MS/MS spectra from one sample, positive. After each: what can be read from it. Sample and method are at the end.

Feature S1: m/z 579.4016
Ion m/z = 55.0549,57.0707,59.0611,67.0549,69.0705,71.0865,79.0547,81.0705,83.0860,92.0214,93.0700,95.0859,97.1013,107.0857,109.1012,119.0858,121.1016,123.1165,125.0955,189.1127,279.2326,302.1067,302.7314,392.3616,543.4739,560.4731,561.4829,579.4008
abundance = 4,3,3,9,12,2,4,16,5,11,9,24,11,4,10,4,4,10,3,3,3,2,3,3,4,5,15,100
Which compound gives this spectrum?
Low-mass fragments fit 121.1016 C9H13+, 119.0858 C9H11+, 109.1012 C8H13+, 107.0857 C8H11+, 97.1013 C7H13+, 95.0859 C7H11+, 93.0700 C7H9+, 83.0860 C6H11+, 81.0705 C6H9+, 79.0547 C6H7+, 69.0705 C5H9+, 67.0549 C5H7+. No formula scored well. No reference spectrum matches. It comes off at 535 s.

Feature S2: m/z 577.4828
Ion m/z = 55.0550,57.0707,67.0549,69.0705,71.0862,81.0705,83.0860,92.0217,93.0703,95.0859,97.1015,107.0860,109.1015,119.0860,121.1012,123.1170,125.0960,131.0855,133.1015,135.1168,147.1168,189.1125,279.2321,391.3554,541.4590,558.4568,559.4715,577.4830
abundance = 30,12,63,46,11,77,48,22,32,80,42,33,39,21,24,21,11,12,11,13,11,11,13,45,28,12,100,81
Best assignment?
Ion formula probably C36H65O5+. The call may need more than this one scan. Confidence 0.71. It comes off at 536 s.
Annotated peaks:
- 55.0550: C4H7+
- 57.0707: C4H9+
- 67.0549: C5H7+
- 69.0705: C5H9+
- 71.0862: C5H11+
- 81.0705: C6H9+
- 83.0860: C6H11+
- 93.0703: C7H9+
- 95.0859: C7H11+
- 97.1015: C7H13+
- 107.0860: C8H11+
- 109.1015: C8H13+
- 119.0860: C9H11+
- 121.1012: C9H13+
- 123.1170: C9H15+
- 125.0960: C8H13O+
- 131.0855: C10H11+
- 133.1015: C10H13+
- 135.1168: C10H15+
- 147.1168: C11H15+
- 189.1125: C9H17O4+
- 279.2321: C18H31O2+
- 577.4830: C36H65O5+ (precursor)

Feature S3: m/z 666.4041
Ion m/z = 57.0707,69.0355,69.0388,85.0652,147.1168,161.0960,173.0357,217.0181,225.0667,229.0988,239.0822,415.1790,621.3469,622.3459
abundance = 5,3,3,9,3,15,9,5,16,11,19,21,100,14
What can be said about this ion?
Losses from the precursor: C2H7N to 621.3469. Low-mass fragments fit 85.0652 C5H9O+. No formula scored well. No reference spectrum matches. It comes off at 540 s.

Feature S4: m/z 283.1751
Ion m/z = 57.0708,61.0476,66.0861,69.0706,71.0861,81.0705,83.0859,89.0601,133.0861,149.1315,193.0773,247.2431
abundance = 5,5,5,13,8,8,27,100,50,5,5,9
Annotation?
[M+H]+ of C12H26O7; probably Hexaethylene glycol, OCCOCCOCCOCCOCCOCCO or a near isomer. Confidence 0.89. It comes off at 545 s.
Possible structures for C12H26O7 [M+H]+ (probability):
- 0.45 Hexaethylene glycol, OCCOCCOCCOCCOCCOCCO
- 0.55 none of these
Annotated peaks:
- 57.0708: C4H9+
- 69.0706: C5H9+
- 71.0861: C5H11+
- 81.0705: C6H9+
- 83.0859: C6H11+
- 89.0601: C4H9O2+
- 133.0861: C6H13O3+

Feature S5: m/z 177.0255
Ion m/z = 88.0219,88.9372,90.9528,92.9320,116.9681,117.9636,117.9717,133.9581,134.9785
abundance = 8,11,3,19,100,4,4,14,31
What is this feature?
Reads as inorganic or metal-containing ion. Confidence 0.80. It comes off at 557 s.

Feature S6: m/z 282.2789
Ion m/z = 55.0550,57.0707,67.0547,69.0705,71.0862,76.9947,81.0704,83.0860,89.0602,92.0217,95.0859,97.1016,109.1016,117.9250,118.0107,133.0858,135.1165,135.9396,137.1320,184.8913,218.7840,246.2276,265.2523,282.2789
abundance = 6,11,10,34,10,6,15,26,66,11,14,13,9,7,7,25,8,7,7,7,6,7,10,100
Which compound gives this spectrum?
Ion formula C18H36NO+; adduct and structure open. Class: Fatty Acyls. May be an in-source fragment. Confidence 1.00. It comes off at 566 s.
Annotated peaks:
- 55.0550: C4H7+
- 57.0707: C4H9+
- 67.0547: C5H7+
- 69.0705: C5H9+
- 71.0862: C5H11+
- 81.0704: C6H9+
- 83.0860: C6H11+
- 95.0859: C7H11+
- 97.1016: C7H13+
- 109.1016: C8H13+
- 135.1165: C10H15+
- 137.1320: C10H17+
- 282.2789: C18H36NO+ (precursor)

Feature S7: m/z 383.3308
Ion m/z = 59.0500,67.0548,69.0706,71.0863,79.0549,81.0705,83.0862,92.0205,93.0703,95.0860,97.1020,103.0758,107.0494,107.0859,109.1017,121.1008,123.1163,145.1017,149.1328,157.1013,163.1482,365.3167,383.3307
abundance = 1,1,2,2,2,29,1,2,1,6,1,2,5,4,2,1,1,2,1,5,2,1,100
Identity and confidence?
Tentatively 3,5-cholestadien-7-one, CC(C)CCCC(C)C1CCC2C3C(=O)C=C4C=CCCC4(C)C3CCC12C or a related isomer (C27H42O, [M+H]+). Confidence 0.51. It comes off at 582 s.
Possible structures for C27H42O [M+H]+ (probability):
- 0.41 3,5-cholestadien-7-one, CC(C)CCCC(C)C1CCC2C3C(=O)C=C4C=CCCC4(C)C3CCC12C
- 0.20 CC(C)CCCC(C)C1CCC2C3=CC=C4CC(=O)CCC4(C)C3CCC21C
- 0.06 CC(C)CCCC(C)C1CCC2C3=CC(=O)C4CC=CCC4(C)C3CCC21C
- 0.33 none of these
Annotated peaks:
- 67.0548: C5H7+
- 69.0706: C5H9+
- 71.0863: C5H11+
- 79.0549: C6H7+
- 81.0705: C6H9+
- 83.0862: C6H11+
- 95.0860: C7H11+
- 97.1020: C7H13+
- 107.0494: C7H7O+
- 107.0859: C8H11+
- 109.1017: C8H13+
- 121.1008: C9H13+
- 145.1017: C11H13+
- 149.1328: C11H17+
- 157.1013: C12H13+
- 163.1482: C12H19+
- 383.3307: C27H43O+ (precursor)

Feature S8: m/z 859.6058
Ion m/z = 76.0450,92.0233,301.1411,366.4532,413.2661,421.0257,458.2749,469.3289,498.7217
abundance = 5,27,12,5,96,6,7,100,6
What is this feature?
Tentatively Diisononyl phthalate, CC(C)CCCCCCOC(=O)c1ccccc1C(=O)OCCCCCCC(C)C or a related isomer (C26H42O4, [2M+Na]+). This ion alone may not settle the call. Confidence 0.53. It comes off at 584 s.
Annotated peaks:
- 301.1411: C16H22NaO4+
- 413.2661: C24H38NaO4+
- 469.3289: C28H46NaO4+

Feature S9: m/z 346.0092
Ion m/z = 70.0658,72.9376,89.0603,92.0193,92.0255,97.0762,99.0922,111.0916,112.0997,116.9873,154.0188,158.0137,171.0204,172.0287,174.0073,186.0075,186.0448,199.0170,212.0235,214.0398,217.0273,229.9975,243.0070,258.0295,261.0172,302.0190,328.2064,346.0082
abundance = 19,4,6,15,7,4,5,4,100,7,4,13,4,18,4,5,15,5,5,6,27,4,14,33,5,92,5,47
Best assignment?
Low-mass fragments fit 99.0922 C5H11N2+, 89.0603 C4H9O2+, 70.0658 C4H8N+. No formula scored well. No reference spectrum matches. It comes off at 596 s.

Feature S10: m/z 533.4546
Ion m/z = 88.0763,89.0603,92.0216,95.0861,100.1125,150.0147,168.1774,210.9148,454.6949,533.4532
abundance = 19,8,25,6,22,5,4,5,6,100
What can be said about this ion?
Ion formula C32H62NaO4+; adduct and structure open. This ion alone may not settle the call. It comes off at 598 s.

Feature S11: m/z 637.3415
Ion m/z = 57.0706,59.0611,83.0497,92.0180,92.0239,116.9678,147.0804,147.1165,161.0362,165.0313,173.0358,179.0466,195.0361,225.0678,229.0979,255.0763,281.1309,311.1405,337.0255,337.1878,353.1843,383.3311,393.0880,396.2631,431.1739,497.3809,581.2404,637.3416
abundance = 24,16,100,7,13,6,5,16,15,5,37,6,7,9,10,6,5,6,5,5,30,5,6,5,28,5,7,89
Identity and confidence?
Low-mass fragments fit 147.0804 C10H11O+, 83.0497 C5H7O+. No formula scored well. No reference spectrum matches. It comes off at 604 s.

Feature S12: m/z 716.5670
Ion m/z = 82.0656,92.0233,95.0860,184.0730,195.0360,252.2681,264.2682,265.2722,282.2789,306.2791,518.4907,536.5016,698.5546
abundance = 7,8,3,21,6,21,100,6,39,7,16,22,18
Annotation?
Ion formula C40H78NO9+; adduct and structure open. It comes off at 604 s.

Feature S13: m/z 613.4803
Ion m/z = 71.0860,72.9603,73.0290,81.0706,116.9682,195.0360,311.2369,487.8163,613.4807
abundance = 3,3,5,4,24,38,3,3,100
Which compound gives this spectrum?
Low-mass fragments fit 81.0706 C6H9+, 73.0290 C3H5O2+, 71.0860 C5H11+. No formula scored well. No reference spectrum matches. It comes off at 606 s.

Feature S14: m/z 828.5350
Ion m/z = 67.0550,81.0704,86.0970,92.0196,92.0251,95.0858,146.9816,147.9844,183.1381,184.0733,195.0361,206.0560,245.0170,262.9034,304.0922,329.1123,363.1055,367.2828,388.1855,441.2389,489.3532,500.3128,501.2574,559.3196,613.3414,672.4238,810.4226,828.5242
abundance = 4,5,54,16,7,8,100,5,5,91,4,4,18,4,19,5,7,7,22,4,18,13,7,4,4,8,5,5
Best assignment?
Low-mass fragments fit 95.0858 C7H11+, 86.0970 C5H12N+, 81.0704 C6H9+. No formula scored well. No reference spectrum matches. It comes off at 607 s.

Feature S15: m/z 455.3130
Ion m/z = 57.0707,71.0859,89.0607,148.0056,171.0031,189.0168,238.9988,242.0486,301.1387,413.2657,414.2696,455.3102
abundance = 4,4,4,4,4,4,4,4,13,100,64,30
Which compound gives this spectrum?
Ion formula probably C27H44NaO4+. It comes off at 617 s.

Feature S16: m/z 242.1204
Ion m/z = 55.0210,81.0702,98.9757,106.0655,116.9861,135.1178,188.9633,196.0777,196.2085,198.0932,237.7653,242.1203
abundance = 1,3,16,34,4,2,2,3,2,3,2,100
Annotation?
Low-mass fragments fit 106.0655 C7H8N+, 81.0702 C6H9+. No formula scored well. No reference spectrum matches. It comes off at 627 s.

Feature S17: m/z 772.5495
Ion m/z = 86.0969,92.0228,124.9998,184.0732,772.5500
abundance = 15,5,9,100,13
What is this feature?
Likely the lipid PC 34:3;O (C42H78NO9P, [M+H]+). Confidence 0.87. It comes off at 629 s.
Annotated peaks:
- 86.0969: C5H12N+
- 124.9998: C2H6O4P+
- 184.0732: C5H15NO4P+
- 772.5500: C42H79NO9P+ (precursor)

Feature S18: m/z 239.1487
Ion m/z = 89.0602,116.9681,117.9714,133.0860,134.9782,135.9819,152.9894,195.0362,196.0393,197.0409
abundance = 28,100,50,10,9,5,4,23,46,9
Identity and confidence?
Low-mass fragments fit 133.0860 C6H13O3+, 89.0602 C4H9O2+. No formula scored well. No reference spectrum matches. It comes off at 630 s.

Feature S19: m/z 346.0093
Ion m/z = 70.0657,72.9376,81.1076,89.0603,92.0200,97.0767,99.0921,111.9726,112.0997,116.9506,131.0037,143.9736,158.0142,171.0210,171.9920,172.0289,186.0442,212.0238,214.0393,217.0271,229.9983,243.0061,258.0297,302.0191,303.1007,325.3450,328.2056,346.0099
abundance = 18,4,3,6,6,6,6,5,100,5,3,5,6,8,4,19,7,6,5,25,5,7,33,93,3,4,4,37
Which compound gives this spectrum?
Low-mass fragments fit 99.0921 C5H11N2+, 97.0767 C5H9N2+, 89.0603 C4H9O2+, 70.0657 C4H8N+. No formula scored well. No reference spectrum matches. It comes off at 633 s.

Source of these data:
Acquired on: Q-Exactive MS
Study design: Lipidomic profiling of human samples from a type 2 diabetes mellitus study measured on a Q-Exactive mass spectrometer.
Run type: pooled QC
Study: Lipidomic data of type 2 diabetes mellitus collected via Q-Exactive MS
